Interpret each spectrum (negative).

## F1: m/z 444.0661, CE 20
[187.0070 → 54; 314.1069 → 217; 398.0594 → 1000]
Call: Mass differences fit CH2O2 to 398.0594. Candidate ion formulas, none certain: C23H14N3O5S- (100% of fragment height).

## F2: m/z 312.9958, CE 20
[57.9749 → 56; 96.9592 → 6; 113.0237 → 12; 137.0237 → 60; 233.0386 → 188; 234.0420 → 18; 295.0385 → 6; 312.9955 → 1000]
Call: Mass differences fit SO3 to 233.0386. Candidate ion formulas, none certain: C11H9N2O5S2- (95% of fragment height).

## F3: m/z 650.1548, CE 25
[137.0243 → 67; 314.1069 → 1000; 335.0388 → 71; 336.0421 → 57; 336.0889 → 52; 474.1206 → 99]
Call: Candidate ion formulas, none certain: C32H28NO14- (96% of fragment height); C29H32NO14S- (100% of fragment height).

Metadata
Organism listed for the study: Homo sapiens
Project: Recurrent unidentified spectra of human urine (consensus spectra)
